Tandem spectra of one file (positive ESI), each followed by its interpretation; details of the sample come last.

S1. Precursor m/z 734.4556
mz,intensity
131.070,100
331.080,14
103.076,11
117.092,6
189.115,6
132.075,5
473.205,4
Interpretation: Low-mass fragments fit 131.070 C6H11O3+, 103.076 C5H11O2+. No formula scored well. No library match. tR 216 s.

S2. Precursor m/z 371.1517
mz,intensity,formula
339.123,100,
119.049,58,C8H7O+
147.044,52,C9H7O2+
165.079,46,C9H11NO2+•
124.087,39,C6H10N3+
151.076,37,C9H11O2+
164.109,29,
133.090,28,
371.157,27,C19H23N4O2S+ (precursor)
340.133,24,
Interpretation: Tentative composition C19H23N4O2S+. This scan alone may not settle the call. Confidence 0.70. tR 219 s.
Ranked candidates: CCN(CCO)c1ccc(N=Nc2sc3cc(OC)ccc3[n+]2C)cc1 as [M]+ (30%) | CCOc1ccc2nc(N=Nc3ccc(N(CC)CCO)cc3)sc2c1 as [M+H]+ (3%) | other (67%)

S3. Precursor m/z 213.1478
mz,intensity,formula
81.070,100,C6H9+
93.070,71,C7H9+
149.133,62,C11H17+
88.076,41,
107.087,39,
95.086,35,C7H11+
79.054,32,C6H7+
83.087,31,C6H11+
121.101,30,C9H13+
159.119,28,
Interpretation: Likely formula C12H22O4 ([M+H-H2O]+, ion C12H21O3+). This scan alone may not settle the call. Confidence 0.77. tR 226 s.

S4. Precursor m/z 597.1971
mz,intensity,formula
147.044,100,C9H7O2+
119.049,15,C8H7O+
148.050,10,
401.132,8,
184.076,7,
433.156,7,
181.052,6,
Interpretation: Tentative composition C31H33O12+. Confidence 0.50. tR 235 s.

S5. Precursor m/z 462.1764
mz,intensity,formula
177.055,100,C10H9O3+
145.028,25,C9H5O2+
178.061,12,
Interpretation: [M+NH4]+ of C23H24O9; probably Diferuloyl glycerol, COc1cc(C=CC(=O)OCC(O)COC(=O)C=Cc2ccc(O)c(OC)c2)ccc1O or a near isomer. Class: Cinnamic acids and derivatives. Confidence 0.83. tR 237 s.
Ranked candidates for C23H24O9 [M+NH4]+: Diferuloyl glycerol, COc1cc(C=CC(=O)OCC(O)COC(=O)C=Cc2ccc(O)c(OC)c2)ccc1O (37%) | 1,2-diferuloyl-glycerol, COc1cc(C=CC(=O)OCC(CO)OC(=O)C=Cc2ccc(O)c(OC)c2)ccc1O (8%) | other (55%)

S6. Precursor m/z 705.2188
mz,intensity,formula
331.081,100,C17H15O7+
328.129,36,C19H20O5+•
327.123,26,C19H19O5+
332.083,25,
310.119,25,C19H18O4+•
563.515,15,
575.513,12,
315.055,11,C9H15O12+
95.086,10,C7H11+
576.516,10,
Interpretation: Tentative composition C37H37O14+. Confidence 0.51. tR 238 s.

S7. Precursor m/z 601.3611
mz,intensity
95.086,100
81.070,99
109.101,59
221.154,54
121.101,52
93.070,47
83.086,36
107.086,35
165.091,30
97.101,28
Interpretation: Low-mass fragments fit 121.101 C9H13+, 109.101 C8H13+, 107.086 C8H11+, 97.101 C7H13+, 95.086 C7H11+, 93.070 C7H9+, 83.086 C6H11+, 81.070 C6H9+. Ranked ion formulas (unconfirmed): C31H53O11+, score 0.14. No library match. tR 345 s.

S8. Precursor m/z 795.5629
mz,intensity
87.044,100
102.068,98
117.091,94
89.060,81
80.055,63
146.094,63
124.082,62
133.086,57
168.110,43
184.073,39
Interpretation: Low-mass fragments fit 133.086 C6H13O3+, 117.091 C6H13O2+, 89.060 C4H9O2+, 87.044 C4H7O2+. Commonly read as 133.086 (polyethylene glycol unit), 89.060 (polyethylene glycol unit), though other structures fit. No formula scored well. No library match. tR 390 s.

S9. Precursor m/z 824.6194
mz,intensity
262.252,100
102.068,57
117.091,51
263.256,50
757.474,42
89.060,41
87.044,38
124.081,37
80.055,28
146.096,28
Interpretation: Low-mass fragments fit 146.096 C10H12N+, 117.091 C6H13O2+, 89.060 C4H9O2+, 87.044 C4H7O2+. Commonly read as 89.060 (polyethylene glycol unit), though other structures fit. No formula scored well. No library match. tR 406 s.

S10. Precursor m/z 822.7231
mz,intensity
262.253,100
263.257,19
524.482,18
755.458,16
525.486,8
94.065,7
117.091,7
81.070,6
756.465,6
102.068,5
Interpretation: Low-mass fragments fit 117.091 C6H13O2+, 94.065 C6H8N+, 81.070 C6H9+. No formula scored well. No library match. tR 418 s.

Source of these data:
Organism: Zea mays with Bacillus subtilis
MS platform: Q-Exactive
Preparation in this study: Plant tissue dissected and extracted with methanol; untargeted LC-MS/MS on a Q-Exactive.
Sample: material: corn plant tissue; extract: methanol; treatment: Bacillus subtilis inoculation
Title: Corn-Bacillus Interaction V
Accession: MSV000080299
